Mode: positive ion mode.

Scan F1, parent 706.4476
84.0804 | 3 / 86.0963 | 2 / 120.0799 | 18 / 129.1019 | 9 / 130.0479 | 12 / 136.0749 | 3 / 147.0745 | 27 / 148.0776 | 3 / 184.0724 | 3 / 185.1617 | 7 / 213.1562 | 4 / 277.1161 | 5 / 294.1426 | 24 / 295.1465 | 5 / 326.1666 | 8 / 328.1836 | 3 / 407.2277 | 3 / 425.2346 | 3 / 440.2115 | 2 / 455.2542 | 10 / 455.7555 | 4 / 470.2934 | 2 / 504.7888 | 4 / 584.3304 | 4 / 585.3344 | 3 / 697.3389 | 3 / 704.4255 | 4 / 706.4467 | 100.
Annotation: Fragments with one fitting formula: 86.0963 C5H12N+, 84.0804 C5H10N+. No formula scored well. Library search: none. tR 252 s.

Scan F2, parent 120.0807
77.0401 | 10 / 91.0550 | 39 <C7H7+ (CH3N lost)> / 92.0591 | 5 / 95.0490 | 7 / 102.0463 | 9 / 103.0545 | 100 <C8H7+ (NH3 lost)> / 104.0565 | 11 / 105.0449 | 18 / 118.0650 | 9 / 120.0803 | 16.
Annotation: The ion is C8H10N+. A better scan would help confirm this. Estimated probability 0.98. tR 30 s.

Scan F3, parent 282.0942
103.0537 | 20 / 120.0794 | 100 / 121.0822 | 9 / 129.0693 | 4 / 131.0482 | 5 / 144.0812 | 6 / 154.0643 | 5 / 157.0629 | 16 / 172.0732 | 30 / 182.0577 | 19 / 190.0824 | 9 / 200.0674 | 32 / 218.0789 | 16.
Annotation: Mass differences fit CH2O2 + H2O to 218.0789. Fragments with one fitting formula: 144.0812 C10H10N+, 103.0537 C8H7+. No formula scored well. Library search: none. tR 175 s.

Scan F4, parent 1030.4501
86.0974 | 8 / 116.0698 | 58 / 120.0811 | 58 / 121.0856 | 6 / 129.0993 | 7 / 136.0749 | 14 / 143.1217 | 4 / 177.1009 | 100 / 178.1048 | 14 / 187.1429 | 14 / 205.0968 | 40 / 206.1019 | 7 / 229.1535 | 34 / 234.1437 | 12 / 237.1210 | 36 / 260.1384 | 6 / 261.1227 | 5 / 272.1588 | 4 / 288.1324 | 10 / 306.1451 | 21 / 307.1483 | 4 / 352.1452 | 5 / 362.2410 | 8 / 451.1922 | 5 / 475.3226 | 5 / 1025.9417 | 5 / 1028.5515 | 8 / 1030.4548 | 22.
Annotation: Fragments with one fitting formula: 116.0698 C5H10NO2+. No formula scored well. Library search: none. tR 281 s.

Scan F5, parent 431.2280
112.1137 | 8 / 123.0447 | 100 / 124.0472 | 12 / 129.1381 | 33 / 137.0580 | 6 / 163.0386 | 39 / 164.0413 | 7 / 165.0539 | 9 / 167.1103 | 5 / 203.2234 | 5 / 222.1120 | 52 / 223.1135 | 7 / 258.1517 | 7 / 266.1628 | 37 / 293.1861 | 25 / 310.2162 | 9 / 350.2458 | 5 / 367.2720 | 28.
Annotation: Fragments with one fitting formula: 129.1381 C7H17N2+, 123.0447 C7H7O2+. Candidate ion formulas, none certain: C22H31N4O5+ (score 0.19, explains 76%). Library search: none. tR 105 s.

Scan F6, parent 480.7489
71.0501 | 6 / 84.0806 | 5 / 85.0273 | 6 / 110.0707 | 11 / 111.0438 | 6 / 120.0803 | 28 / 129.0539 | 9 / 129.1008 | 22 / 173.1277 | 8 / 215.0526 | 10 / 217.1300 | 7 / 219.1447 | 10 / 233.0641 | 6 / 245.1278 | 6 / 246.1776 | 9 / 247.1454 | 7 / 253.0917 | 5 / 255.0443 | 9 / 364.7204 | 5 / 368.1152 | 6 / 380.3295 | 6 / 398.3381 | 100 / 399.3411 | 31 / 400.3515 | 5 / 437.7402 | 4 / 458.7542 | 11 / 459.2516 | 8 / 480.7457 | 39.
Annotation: Fragments with one fitting formula: 110.0707 C5H8N3+. No formula scored well. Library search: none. tR 253 s.

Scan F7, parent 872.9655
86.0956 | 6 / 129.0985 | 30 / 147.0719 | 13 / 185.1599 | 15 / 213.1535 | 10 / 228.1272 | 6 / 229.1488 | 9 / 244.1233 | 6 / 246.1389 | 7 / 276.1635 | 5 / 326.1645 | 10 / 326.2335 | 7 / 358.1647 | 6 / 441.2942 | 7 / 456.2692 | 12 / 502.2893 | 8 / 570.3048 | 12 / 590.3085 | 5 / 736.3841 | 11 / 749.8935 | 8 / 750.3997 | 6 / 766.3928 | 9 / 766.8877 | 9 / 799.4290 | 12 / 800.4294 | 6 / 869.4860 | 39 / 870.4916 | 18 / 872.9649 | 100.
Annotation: Fragments with one fitting formula: 86.0956 C5H12N+. No formula scored well. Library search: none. tR 213 s.

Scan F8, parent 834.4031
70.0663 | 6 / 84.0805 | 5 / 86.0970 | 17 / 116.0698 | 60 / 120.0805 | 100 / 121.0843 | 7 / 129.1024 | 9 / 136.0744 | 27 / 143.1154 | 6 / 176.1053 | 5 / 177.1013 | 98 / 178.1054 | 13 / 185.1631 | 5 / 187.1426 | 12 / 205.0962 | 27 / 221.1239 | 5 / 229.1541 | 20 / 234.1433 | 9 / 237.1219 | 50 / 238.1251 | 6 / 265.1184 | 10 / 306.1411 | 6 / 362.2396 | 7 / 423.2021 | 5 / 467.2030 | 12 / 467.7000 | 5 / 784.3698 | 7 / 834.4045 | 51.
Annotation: Fragments with one fitting formula: 116.0698 C5H10NO2+, 86.0970 C5H12N+. No formula scored well. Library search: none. tR 288 s.

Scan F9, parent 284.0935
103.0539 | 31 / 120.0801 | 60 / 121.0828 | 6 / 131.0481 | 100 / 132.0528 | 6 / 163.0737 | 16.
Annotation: Fragments with one fitting formula: 103.0539 C8H7+. No formula scored well. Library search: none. tR 150 s.

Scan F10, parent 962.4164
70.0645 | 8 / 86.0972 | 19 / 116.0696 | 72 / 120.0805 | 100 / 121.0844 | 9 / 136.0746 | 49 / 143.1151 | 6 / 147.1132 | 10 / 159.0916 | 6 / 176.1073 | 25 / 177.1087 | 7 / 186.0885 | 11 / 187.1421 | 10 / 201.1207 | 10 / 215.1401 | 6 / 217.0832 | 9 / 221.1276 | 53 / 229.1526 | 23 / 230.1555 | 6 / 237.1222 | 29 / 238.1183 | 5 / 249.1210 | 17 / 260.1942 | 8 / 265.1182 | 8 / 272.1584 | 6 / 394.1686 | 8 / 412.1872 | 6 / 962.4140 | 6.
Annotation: Fragments with one fitting formula: 159.0916 C10H11N2+, 70.0645 C4H8N+. No formula scored well. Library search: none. tR 291 s.

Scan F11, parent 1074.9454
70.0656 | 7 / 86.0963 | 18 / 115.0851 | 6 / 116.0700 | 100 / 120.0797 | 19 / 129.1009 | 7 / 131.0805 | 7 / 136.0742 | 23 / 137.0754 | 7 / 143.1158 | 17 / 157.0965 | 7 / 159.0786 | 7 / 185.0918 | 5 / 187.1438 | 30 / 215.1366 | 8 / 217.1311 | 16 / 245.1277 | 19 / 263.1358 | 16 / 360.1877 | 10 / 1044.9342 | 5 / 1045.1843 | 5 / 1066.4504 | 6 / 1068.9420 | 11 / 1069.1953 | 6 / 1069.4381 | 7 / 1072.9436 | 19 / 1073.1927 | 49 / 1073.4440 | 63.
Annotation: Fragments with one fitting formula: 116.0700 C5H10NO2+, 86.0963 C5H12N+, 70.0656 C4H8N+. No formula scored well. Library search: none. tR 271 s.

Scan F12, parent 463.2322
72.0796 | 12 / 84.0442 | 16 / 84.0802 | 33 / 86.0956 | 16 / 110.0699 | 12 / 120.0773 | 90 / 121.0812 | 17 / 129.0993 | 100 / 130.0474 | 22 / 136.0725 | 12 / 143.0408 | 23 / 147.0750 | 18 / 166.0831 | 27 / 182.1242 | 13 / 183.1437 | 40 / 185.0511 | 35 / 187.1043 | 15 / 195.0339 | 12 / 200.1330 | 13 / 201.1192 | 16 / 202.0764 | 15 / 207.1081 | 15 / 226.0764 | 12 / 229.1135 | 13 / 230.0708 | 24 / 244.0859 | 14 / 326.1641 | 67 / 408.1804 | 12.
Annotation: Fragments with one fitting formula: 86.0956 C5H12N+, 84.0802 C5H10N+, 84.0442 C4H6NO+. No formula scored well. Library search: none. tR 208 s.

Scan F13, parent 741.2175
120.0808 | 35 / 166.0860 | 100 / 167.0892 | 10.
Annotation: No formula scored well. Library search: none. tR 31 s.

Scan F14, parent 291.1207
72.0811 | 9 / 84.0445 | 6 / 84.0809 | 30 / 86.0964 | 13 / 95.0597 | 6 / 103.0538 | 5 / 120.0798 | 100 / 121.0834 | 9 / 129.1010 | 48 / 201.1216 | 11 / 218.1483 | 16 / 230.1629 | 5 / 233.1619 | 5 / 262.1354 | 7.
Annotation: Fragments with one fitting formula: 103.0538 C8H7+, 95.0597 C5H7N2+, 86.0964 C5H12N+, 84.0809 C5H10N+, 84.0445 C4H6NO+, 72.0811 C4H10N+. No formula scored well. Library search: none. tR 169 s.

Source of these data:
Organism or sample type: Solanum tuberosum
MS platform: maXis
Preparation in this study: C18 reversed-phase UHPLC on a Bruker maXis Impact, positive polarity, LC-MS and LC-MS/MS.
Study design: Metabolite profiling of potato samples, probably covering several varieties or preparations with three replicates each. The runs include blanks and standard mixes.
Method: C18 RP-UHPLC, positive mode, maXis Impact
Data set: Food potato 2018
Repository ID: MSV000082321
